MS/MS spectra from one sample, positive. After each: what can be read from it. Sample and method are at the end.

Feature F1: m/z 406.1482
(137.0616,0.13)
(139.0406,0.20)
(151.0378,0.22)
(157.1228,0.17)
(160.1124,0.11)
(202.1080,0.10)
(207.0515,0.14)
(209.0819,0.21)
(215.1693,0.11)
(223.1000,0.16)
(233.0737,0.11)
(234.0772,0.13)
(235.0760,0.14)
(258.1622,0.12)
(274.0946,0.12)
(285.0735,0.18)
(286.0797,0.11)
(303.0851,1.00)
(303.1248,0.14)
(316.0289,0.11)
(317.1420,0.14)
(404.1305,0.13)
Small ions: 160.1124 C11H14N+. RT 129 s.

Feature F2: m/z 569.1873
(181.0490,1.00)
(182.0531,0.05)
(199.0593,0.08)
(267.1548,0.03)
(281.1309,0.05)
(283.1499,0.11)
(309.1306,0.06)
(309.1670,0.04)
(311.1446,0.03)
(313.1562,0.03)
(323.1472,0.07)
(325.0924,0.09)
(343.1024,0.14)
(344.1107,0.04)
Ion C26H33O14+, likely [M+H]+ of C26H32O14; structure open. Estimated probability 0.85. RT 154 s.
Assigned peaks: 181.0490 C9H9O4+ | 199.0593 C9H11O5+ | 281.1309 C22H17+ | 309.1306 C16H21O6+ | 323.1472 C17H23O6+ | 325.0924 C15H17O8+ | 343.1024 C15H19O9+

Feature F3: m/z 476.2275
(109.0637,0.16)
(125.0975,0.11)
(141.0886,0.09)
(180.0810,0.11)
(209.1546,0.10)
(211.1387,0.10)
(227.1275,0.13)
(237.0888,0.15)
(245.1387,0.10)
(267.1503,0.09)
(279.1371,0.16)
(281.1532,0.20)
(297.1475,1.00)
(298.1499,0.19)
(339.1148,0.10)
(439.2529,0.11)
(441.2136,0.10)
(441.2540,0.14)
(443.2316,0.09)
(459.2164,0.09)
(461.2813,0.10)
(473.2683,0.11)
Tentative composition C25H34NO8+. Estimated probability 0.58. RT 238 s.
Assigned peaks: 109.0637 C7H9O+ | 180.0810 C13H10N+ | 227.1275 C12H19O4+ | 237.0888 C16H13O2+ | 245.1387 C12H21O5+ | 279.1371 C19H19O2+ | 281.1532 C19H21O2+ | 297.1475 C19H21O3+

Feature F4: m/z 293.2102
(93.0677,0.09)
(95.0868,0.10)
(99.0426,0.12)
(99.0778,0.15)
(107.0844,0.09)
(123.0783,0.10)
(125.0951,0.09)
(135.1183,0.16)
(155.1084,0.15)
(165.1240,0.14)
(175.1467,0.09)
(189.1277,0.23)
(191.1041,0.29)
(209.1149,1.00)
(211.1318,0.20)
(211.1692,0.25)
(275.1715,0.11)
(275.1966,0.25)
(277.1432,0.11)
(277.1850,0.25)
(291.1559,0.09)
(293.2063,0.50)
Tentative composition C18H29O3+. Estimated probability 0.77. RT 238 s.
Assigned peaks: 99.0426 C5H7O2+ | 107.0844 C8H11+ | 125.0951 C8H13O+ | 175.1467 C13H19+ | 189.1277 C13H17O+ | 209.1149 C12H17O3+ loss of C6H12 | 211.1318 C12H19O3+ loss of C6H10 | 211.1692 C13H23O2+ loss of C5H6O | 293.2063 precursor

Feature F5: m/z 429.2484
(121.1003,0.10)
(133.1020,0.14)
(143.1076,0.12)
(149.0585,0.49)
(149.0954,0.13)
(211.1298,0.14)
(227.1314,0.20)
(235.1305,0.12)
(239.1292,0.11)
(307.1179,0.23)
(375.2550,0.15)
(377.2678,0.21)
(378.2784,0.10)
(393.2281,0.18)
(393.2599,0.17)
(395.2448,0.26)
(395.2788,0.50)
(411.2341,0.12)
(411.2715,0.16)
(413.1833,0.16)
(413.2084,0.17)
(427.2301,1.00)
Precursor loses H2O to 411.2341, 2 H2O to 393.2281. Small ions: 121.1003 C9H13+. RT 264 s.

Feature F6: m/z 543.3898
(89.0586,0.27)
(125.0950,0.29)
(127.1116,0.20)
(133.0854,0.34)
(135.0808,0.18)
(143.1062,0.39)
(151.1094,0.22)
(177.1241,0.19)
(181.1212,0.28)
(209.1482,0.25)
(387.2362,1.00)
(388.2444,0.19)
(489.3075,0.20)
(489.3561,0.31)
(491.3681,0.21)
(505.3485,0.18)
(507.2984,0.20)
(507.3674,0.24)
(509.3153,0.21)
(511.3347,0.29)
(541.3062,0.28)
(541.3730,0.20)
Precursor loses 2 H2O to 507.3674, 3 H2O to 489.3561. Small ions: 135.0808 C9H11O+, 89.0586 C4H9O2+. Possible markers: 89.0586 (polyethylene glycol unit). RT 285 s.

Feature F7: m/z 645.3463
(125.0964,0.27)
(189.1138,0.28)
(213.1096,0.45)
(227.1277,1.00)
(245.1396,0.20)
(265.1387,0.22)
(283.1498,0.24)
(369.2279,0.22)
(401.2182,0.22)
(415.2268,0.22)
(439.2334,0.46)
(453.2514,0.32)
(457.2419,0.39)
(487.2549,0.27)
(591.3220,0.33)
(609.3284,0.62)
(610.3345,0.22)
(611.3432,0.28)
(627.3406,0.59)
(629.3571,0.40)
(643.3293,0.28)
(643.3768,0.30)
Tentative composition C32H53O13+. Estimated probability 0.58. RT 310 s.
Assigned peaks: 125.0964 C8H13O+ | 213.1096 C11H17O4+ | 227.1277 C12H19O4+ | 369.2279 C20H33O6+ | 401.2182 C20H33O8+ | 439.2334 C23H35O8+ | 457.2419 C23H37O9+ | 487.2549 C24H39O10+ | 609.3284 C32H49O11+ loss of 2 H2O

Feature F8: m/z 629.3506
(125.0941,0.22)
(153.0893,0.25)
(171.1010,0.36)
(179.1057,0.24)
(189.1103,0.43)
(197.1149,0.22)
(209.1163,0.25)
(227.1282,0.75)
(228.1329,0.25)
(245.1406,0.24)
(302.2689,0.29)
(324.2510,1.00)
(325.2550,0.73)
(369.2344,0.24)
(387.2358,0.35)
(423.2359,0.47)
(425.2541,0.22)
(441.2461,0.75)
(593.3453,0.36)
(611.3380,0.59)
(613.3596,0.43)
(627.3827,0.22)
Precursor loses H2O to 611.3380. RT 348 s.

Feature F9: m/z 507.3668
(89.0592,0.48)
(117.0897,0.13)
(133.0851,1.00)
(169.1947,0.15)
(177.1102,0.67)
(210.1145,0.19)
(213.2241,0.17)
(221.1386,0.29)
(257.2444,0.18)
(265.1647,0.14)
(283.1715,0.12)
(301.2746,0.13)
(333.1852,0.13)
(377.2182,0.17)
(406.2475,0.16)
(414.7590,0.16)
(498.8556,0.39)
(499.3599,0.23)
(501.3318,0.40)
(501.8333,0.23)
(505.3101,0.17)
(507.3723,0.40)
Small ions: 169.1947 C12H25+, 89.0592 C4H9O2+. Possible markers: 89.0592 (polyethylene glycol unit). RT 405 s.

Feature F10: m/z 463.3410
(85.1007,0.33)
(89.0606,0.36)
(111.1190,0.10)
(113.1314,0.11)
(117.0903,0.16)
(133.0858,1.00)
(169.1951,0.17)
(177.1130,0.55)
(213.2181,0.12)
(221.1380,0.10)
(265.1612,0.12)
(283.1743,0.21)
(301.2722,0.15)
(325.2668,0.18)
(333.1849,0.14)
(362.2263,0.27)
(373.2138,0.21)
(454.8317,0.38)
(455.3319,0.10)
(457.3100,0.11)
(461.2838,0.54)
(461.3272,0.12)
Tentative composition C28H47O5+. RT 407 s.

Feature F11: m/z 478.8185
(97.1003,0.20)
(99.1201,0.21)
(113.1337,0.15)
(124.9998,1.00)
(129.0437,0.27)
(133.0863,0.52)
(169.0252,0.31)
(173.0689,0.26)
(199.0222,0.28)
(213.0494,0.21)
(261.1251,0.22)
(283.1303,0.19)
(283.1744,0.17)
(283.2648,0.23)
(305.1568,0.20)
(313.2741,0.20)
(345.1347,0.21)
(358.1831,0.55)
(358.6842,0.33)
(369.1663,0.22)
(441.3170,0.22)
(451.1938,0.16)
Small ions: 129.0437 C8H5N2+, 97.1003 C7H13+. RT 461 s.

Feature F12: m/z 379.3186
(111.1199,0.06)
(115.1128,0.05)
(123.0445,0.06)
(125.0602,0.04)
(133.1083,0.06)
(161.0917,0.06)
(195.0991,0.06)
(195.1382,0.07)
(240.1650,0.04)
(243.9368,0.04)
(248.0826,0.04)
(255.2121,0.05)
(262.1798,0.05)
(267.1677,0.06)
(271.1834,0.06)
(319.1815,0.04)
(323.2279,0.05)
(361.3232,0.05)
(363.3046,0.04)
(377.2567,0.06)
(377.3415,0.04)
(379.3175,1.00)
Small ions: 125.0602 C7H9O2+, 123.0445 C7H7O2+. RT 509 s.

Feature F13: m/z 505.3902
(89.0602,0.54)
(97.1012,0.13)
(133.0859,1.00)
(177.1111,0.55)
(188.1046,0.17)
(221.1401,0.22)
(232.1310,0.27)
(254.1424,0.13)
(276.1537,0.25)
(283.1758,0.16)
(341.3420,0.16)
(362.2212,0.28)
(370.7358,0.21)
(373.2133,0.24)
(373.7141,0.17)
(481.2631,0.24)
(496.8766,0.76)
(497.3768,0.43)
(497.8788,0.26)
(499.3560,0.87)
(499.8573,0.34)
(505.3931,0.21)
Small ions: 133.0859 C6H13O3+, 97.1012 C7H13+, 89.0602 C4H9O2+. Possible markers: 133.0859 (polyethylene glycol unit), 89.0602 (polyethylene glycol unit). RT 518 s.

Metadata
Study organism: Homo sapiens
MS platform: maXis
Preparation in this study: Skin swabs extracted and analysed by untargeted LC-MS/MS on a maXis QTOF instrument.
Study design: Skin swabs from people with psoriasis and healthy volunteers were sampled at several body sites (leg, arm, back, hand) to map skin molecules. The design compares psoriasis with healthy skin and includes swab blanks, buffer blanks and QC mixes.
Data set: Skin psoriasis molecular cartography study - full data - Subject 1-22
